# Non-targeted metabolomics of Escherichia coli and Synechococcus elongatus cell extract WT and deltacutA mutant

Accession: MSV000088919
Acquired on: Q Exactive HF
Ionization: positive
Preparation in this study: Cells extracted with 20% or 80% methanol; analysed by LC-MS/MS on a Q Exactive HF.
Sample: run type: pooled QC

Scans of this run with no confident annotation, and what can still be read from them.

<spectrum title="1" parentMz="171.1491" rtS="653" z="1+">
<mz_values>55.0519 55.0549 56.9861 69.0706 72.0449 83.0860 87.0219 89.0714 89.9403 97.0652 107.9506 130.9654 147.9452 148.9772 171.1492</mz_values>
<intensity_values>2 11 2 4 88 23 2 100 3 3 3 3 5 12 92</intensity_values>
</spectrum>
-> C9H19N2O+; most likely C9H18N2O as [M+H]+. No structure assigned. Estimated probability 0.89.
Peaks:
- 55.0549: C4H7+
- 72.0449: C3H6NO+ (C6H13N lost)
- 83.0860: C6H11+ (C3H8N2O lost)
- 89.0714: C3H9N2O+ (C6H10 lost)
- 171.1492: C9H19N2O+ (precursor)
Ranked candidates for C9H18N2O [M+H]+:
- 3-Cyclohexyl-1,1-dimethylurea, CN(C)C(=O)NC1CCCCC1 (0.28)
- none of these (0.72)

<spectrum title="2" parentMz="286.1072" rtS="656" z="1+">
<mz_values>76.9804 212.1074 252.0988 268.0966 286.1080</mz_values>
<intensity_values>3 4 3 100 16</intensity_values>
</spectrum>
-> [M+H]+ of C16H15NO4, probably Coumarin 343, O=C(O)c1cc2cc3c4c(c2oc1=O)CCCN4CCC3. Estimated probability 0.79.
Peaks:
- 268.0966: C16H14NO3+ (H2O lost)
- 286.1080: C16H16NO4+ (precursor)
Ranked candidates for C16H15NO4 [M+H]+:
- Coumarin 343, O=C(O)c1cc2cc3c4c(c2oc1=O)CCCN4CCC3 (0.79)
- none of these (0.21)

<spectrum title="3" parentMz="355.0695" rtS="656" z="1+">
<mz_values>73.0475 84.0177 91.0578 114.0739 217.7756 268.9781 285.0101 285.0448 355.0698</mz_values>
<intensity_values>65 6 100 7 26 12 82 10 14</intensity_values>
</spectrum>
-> Reads as siloxane background ion. Estimated probability 0.95.
